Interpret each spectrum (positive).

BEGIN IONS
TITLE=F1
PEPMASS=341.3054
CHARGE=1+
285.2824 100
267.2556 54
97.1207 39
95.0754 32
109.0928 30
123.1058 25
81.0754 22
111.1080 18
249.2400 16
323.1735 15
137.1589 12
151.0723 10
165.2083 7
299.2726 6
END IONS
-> The ion is C21H41O3+. A better scan would help confirm this. Some main peaks are unassigned, so the spectrum may be mixed. tR 24.3 min.

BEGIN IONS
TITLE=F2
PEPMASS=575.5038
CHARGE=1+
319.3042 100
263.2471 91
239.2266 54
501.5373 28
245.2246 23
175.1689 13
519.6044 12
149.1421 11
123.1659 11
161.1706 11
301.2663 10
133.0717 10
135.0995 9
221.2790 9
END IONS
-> Tentative composition C37H67O4+. tR 19.4 min.

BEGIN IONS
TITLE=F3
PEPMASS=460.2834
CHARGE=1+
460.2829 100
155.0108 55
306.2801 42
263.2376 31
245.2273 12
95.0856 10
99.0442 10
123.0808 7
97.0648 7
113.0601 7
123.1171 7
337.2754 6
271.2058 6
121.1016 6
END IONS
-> Tentative composition C23H43NO6P+. Another ion of the same compound would help confirm this. Confidence 0.54. tR 7.1 min.
Assigned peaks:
- 95.0856 C7H11+
- 97.0648 C6H9O+
- 99.0442 C5H7O2+
- 113.0601 C6H9O2+
- 121.1016 C9H13+
- 123.0808 C8H11O+
- 123.1171 C9H15+
- 155.0108 C3H8O5P+
- 245.2273 C18H29+
- 263.2376 C18H31O+
- 306.2801 C20H36NO+
- 337.2754 C21H37O3+
- 460.2829 C23H43NO6P+ (precursor)

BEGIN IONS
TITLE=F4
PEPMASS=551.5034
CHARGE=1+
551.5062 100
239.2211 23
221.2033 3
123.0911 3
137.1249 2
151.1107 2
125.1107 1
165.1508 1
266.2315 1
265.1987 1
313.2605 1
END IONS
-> The ion is C35H67O4+. A better scan would help confirm this. tR 27.7 min.

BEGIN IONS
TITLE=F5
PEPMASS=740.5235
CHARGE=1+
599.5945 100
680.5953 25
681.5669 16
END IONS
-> The ion is C41H75NO8P+. A better scan would help confirm this. Some main peaks are unassigned, so the spectrum may be mixed. tR 19.3 min.

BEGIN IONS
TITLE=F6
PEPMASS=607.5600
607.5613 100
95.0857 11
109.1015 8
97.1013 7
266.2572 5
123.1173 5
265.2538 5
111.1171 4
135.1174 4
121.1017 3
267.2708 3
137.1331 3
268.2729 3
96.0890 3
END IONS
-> Tentative composition C39H73O4+. What was isolated is the M+2 isotope of that ion. Confidence 0.60. tR 28.8 min.

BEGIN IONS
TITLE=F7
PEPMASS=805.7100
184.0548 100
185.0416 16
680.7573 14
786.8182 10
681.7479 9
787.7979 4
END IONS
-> Tentative composition C46H96N2O6P+. What was isolated is the M+2 isotope of that ion. tR 24.1 min.

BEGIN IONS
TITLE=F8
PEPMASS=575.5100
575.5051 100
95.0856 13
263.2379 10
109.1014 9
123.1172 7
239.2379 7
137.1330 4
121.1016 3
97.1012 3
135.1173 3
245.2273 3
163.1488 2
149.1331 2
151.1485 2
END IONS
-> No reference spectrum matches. No formula scored well. Small ions: 163.1488 C12H19+, 151.1485 C11H19+, 149.1331 C11H17+, 137.1330 C10H17+, 135.1173 C10H15+, 123.1172 C9H15+, 121.1016 C9H13+, 109.1014 C8H13+, 97.1012 C7H13+, 95.0856 C7H11+. tR 28.2 min.

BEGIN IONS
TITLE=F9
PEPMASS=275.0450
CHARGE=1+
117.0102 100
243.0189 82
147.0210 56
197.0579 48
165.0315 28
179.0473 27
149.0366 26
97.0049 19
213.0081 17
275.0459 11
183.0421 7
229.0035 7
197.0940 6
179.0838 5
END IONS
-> Likely calcium adduct ion: CaC10H14NO4Na+. Confidence 0.61. tR 2.5 min.

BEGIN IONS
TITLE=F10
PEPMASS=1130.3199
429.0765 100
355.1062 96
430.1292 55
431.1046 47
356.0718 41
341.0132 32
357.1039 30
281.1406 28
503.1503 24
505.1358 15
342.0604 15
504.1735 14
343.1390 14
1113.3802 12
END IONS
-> Reads as siloxane background ion. A better scan would help confirm this. Confidence 0.93. tR 25.5 min.

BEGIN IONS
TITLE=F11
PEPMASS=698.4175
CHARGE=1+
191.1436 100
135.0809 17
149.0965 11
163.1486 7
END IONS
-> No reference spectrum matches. Formula candidates: C40H61NO7P+ (100% of fragment height). Small ions: 163.1486 C12H19+, 149.0965 C10H13O+, 135.0809 C9H11O+. tR 10.1 min.

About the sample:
Source: Homo sapiens
Instrument: LTQ Velos ETD
Preparation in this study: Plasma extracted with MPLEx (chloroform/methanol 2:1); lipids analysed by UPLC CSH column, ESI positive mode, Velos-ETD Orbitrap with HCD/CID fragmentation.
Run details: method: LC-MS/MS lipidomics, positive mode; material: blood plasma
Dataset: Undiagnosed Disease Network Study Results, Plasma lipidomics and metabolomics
